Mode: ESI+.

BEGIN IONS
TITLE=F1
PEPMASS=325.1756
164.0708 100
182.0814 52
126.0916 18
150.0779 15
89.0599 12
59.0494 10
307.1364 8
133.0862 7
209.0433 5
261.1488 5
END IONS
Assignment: Tentative composition C16H25N2O5+. Estimated probability 0.59. Observed at 13.3 min.

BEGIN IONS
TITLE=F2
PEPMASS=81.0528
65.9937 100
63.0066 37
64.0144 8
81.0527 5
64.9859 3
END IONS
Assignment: Tentative composition C5H6N+. What was isolated is the M+1 isotope of that ion. Observed at 13.3 min.

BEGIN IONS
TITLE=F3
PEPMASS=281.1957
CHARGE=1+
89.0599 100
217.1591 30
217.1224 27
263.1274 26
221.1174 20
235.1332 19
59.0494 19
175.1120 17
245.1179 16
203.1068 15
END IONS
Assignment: The ion is C13H29O6+. This scan alone may not settle the call. Observed at 13.3 min.

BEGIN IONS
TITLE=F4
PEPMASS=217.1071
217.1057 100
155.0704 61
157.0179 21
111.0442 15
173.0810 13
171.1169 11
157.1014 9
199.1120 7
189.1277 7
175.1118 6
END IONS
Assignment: Low-mass fragments fit 155.0704 C8H11O3+, 111.0442 C6H7O2+. No formula scored well. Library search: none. Observed at 13.4 min.

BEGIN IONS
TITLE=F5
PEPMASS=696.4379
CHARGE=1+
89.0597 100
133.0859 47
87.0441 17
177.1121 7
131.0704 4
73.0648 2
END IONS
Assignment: [M+NH4]+ of C30H62O16, probably HO-PEG15-OH, OCCOCCOCCOCCOCCOCCOCCOCCOCCOCCOCCOCCOCCOCCOCCO. Class: Organooxygen compounds. Estimated probability 0.89. Observed at 13.4 min.
Structure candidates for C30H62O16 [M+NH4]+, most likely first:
89% HO-PEG15-OH, OCCOCCOCCOCCOCCOCCOCCOCCOCCOCCOCCOCCOCCOCCOCCO
11% not listed

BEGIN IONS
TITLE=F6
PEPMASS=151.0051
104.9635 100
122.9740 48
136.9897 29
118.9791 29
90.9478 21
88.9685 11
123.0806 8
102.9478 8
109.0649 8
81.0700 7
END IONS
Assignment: Reads as inorganic or metal-containing ion. Estimated probability 0.80. Observed at 13.4 min.

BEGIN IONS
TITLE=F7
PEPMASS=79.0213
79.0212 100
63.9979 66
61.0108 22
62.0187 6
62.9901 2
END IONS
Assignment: Losses from the precursor: H2O to 61.0108. [M+H]+ of C2H6OS: Dimethyl sulfoxide, C[S+](C)[O-]. Estimated probability 0.90. Observed at 13.4 min.
Structure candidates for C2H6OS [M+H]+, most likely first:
90% Dimethyl sulfoxide, C[S+](C)[O-]
10% not listed

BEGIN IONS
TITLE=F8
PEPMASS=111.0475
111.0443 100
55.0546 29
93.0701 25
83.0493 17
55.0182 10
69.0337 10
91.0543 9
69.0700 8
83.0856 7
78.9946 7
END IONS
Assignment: No formula scored well. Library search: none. Observed at 13.4 min.

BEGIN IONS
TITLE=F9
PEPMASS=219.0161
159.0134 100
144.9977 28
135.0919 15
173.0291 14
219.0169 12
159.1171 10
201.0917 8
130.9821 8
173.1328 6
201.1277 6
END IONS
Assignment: No formula scored well. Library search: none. Observed at 13.5 min.

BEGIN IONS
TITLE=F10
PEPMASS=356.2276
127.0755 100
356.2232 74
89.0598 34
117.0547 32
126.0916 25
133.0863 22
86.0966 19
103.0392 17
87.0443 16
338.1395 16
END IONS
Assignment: Low-mass fragments fit 133.0863 C6H13O3+, 127.0755 C7H11O2+, 126.0916 C7H12NO+, 117.0547 C5H9O3+, 103.0392 C4H7O3+, 89.0598 C4H9O2+, 87.0443 C4H7O2+, 86.0966 C5H12N+. Often a marker: 133.0863 (polyethylene glycol unit), 89.0598 (polyethylene glycol unit), 86.0966 (leucine or isoleucine immonium); isomers are possible. Tentative formulas, best first: C15H34NO8+ 0.59. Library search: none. Observed at 13.5 min.

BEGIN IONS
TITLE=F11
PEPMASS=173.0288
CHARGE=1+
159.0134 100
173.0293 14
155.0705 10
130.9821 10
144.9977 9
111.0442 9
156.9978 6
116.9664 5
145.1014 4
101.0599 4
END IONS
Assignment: Low-mass fragments fit 111.0442 C6H7O2+. No formula scored well. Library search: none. Observed at 13.5 min.

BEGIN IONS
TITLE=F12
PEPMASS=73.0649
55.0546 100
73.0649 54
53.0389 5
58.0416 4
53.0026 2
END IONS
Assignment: Losses from the precursor: H2O to 55.0546. Likely formula C4H8O ([M+H]+, ion C4H9O+). Class: Organooxygen compounds. Estimated probability 0.95. Observed at 13.5 min.
Structure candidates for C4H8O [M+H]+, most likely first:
47% Butanone, CCC(C)=O
11% 2-methylpropanal, CC(C)C=O
42% not listed

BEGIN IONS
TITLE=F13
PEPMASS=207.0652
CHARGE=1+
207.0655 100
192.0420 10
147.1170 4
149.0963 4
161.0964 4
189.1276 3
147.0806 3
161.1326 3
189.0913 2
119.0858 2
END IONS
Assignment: Likely formula C11H10O4 ([M+H]+, ion C11H11O4+). Observed at 13.5 min.

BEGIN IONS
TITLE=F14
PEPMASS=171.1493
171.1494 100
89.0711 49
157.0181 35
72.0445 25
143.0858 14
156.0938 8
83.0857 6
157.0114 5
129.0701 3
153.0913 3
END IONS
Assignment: [M+H]+ of C9H18N2O; a weak lead is 3-Cyclohexyl-1,1-dimethylurea, CN(C)C(=O)NC1CCCCC1 or something close to it. Estimated probability 0.55. Observed at 13.5 min.
Structure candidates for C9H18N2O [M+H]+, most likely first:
28% 3-Cyclohexyl-1,1-dimethylurea, CN(C)C(=O)NC1CCCCC1
72% not listed

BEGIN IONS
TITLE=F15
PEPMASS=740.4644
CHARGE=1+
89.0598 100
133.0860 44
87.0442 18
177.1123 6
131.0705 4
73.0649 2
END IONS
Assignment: [M+NH4]+ of C32H66O17, probably HO-PEG16-OH, OCCOCCOCCOCCOCCOCCOCCOCCOCCOCCOCCOCCOCCOCCOCCOCCO. Class: Organooxygen compounds. Estimated probability 0.84. Observed at 13.5 min.
Structure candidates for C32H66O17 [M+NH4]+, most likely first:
84% HO-PEG16-OH, OCCOCCOCCOCCOCCOCCOCCOCCOCCOCCOCCOCCOCCOCCOCCOCCO
16% not listed

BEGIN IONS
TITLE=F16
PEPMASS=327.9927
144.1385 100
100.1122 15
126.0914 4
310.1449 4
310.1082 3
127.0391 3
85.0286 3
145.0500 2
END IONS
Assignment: Low-mass fragments fit 100.1122 C6H14N+. No formula scored well. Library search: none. Observed at 13.6 min.

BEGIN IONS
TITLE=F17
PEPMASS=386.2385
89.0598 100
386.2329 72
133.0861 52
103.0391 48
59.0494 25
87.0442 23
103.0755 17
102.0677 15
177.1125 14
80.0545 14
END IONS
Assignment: Low-mass fragments fit 133.0861 C6H13O3+, 103.0755 C5H11O2+, 103.0391 C4H7O3+, 89.0598 C4H9O2+, 87.0442 C4H7O2+, 59.0494 C3H7O+. Often a marker: 133.0861 (polyethylene glycol unit), 89.0598 (polyethylene glycol unit); isomers are possible. Tentative formulas, best first: C16H36NO9+ 0.32. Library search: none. Observed at 13.6 min.

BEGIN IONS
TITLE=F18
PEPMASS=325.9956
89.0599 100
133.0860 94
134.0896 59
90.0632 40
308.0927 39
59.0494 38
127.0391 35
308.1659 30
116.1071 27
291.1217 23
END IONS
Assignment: Tentative composition C8H15Cl3NO6+. Estimated probability 0.89. Observed at 13.6 min.

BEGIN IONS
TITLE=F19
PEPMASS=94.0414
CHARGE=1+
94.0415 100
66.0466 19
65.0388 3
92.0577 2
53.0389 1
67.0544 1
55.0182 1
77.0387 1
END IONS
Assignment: Losses from the precursor: CO to 66.0466. Low-mass fragments fit 65.0388 C5H5+, 53.0389 C4H5+. No formula scored well. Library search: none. Observed at 13.6 min.

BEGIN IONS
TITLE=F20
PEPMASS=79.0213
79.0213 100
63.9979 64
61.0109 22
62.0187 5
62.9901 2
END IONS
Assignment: Losses from the precursor: H2O to 61.0109. [M+H]+ of C2H6OS: Dimethyl sulfoxide, C[S+](C)[O-]. Estimated probability 0.90. Observed at 13.6 min.
Structure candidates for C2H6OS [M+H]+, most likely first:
90% Dimethyl sulfoxide, C[S+](C)[O-]
10% not listed

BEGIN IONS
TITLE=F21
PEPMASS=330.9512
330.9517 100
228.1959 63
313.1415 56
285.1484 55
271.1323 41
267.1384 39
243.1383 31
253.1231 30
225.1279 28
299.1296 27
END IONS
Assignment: Tentative composition C8H11Cl3NaO6+. This ion alone may not settle the call. Observed at 13.6 min.

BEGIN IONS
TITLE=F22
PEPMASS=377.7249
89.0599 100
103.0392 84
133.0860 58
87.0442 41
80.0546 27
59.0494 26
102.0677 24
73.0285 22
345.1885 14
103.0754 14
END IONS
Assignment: Low-mass fragments fit 133.0860 C6H13O3+, 103.0754 C5H11O2+, 103.0392 C4H7O3+, 89.0599 C4H9O2+, 87.0442 C4H7O2+, 73.0285 C3H5O2+, 59.0494 C3H7O+. Often a marker: 133.0860 (polyethylene glycol unit), 89.0599 (polyethylene glycol unit); isomers are possible. No formula scored well. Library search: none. Observed at 13.6 min.

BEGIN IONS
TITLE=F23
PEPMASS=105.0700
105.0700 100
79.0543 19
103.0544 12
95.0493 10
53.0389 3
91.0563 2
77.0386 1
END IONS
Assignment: The ion is C8H9+. Observed at 13.6 min.

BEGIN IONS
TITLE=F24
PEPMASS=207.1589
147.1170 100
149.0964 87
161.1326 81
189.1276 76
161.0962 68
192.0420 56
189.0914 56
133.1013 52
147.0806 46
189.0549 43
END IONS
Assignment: Tentative composition C10H23O4+. This scan alone may not settle the call. Observed at 13.7 min.

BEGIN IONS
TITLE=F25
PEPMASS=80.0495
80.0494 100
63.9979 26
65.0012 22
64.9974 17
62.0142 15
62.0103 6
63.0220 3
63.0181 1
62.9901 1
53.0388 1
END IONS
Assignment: Losses from the precursor: NH3 to 63.0220. Tentative composition C5H6N+. Observed at 13.7 min.

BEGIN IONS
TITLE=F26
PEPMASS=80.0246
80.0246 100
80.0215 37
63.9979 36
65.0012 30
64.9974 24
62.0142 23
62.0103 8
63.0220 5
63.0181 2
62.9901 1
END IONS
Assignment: Losses from the precursor: H2O to 62.0142. The ion is C2H7OS+. What was isolated is the M+1 isotope of that ion. Observed at 13.7 min.

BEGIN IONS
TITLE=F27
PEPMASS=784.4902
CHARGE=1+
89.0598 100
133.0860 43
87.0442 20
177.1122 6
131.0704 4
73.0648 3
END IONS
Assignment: [M+NH4]+ of C34H70O18, probably HO-PEG17-OH, OCCOCCOCCOCCOCCOCCOCCOCCOCCOCCOCCOCCOCCOCCOCCOCCOCCO. Class: Organooxygen compounds. Estimated probability 0.87. Observed at 13.7 min.
Structure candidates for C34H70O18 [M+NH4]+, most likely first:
87% HO-PEG17-OH, OCCOCCOCCOCCOCCOCCOCCOCCOCCOCCOCCOCCOCCOCCOCCOCCOCCO
13% not listed

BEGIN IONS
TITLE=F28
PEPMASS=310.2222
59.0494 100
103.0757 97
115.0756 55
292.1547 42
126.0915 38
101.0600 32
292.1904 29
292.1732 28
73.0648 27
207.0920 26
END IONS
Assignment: Tentative composition C14H32NO6+. Estimated probability 0.61. Observed at 13.7 min.

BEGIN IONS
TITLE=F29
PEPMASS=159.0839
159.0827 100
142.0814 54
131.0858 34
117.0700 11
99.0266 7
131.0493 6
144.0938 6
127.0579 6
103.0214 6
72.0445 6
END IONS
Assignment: Losses from the precursor: CH4O to 127.0579, C4H8 to 103.0214. Tentative composition C8H15OS+. Estimated probability 0.81. Observed at 13.7 min.
Structure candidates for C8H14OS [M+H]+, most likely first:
10% 1-oxido-4-propan-2-ylidenethian-1-ium, CC(C)=C1CC[S+]([O-])CC1
90% not listed

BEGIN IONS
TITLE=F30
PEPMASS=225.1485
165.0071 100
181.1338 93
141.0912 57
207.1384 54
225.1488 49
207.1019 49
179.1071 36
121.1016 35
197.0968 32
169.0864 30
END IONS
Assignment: Losses from the precursor: H2O to 207.1384, C2H6O to 179.1071, C4H8 to 169.0864. Likely formula C13H20O3 ([M+H]+, ion C13H21O3+). Estimated probability 0.91. Observed at 13.7 min.

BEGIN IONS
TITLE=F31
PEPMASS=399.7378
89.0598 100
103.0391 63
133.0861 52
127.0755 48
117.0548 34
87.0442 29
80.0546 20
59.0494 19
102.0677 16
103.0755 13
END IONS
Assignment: Low-mass fragments fit 133.0861 C6H13O3+, 127.0755 C7H11O2+, 117.0548 C5H9O3+, 103.0755 C5H11O2+, 103.0391 C4H7O3+, 89.0598 C4H9O2+, 87.0442 C4H7O2+, 59.0494 C3H7O+. Often a marker: 133.0861 (polyethylene glycol unit), 89.0598 (polyethylene glycol unit); isomers are possible. No formula scored well. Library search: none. Observed at 13.8 min.

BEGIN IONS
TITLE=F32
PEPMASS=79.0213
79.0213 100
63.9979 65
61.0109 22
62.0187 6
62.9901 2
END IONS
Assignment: Losses from the precursor: H2O to 61.0109. [M+H]+ of C2H6OS: Dimethyl sulfoxide, C[S+](C)[O-]. Estimated probability 0.90. Observed at 13.8 min.
Structure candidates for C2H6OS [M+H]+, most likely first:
90% Dimethyl sulfoxide, C[S+](C)[O-]
10% not listed

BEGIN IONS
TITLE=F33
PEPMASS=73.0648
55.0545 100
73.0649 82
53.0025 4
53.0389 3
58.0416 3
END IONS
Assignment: Losses from the precursor: H2O to 55.0545. Likely formula C4H8O ([M+H]+, ion C4H9O+). Class: Organooxygen compounds. Estimated probability 0.95. Observed at 13.8 min.
Structure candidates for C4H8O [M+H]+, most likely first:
47% Butanone, CCC(C)=O
11% 2-methylpropanal, CC(C)C=O
42% not listed

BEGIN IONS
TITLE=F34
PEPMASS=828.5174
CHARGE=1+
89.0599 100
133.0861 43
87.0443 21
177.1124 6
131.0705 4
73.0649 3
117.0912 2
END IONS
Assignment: [M+NH4]+ of C36H74O19, probably OCCOCCOCCOCCOCCOCCOCCOCCOCCOCCOCCOCCOCCOCCOCCOCCOCCOCCO. Class: Organooxygen compounds. Estimated probability 0.70. Observed at 13.8 min.
Structure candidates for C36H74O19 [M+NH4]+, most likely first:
70% OCCOCCOCCOCCOCCOCCOCCOCCOCCOCCOCCOCCOCCOCCOCCOCCOCCOCCO
30% not listed

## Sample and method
Acquired on: Q Exactive HF
Study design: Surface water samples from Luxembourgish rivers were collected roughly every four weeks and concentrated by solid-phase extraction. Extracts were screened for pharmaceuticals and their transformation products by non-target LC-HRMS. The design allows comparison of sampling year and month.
Method: LC-HRMS Q Exactive HF, positive mode
Setting: river, Luxembourg monitoring
Material: river surface water
Extract: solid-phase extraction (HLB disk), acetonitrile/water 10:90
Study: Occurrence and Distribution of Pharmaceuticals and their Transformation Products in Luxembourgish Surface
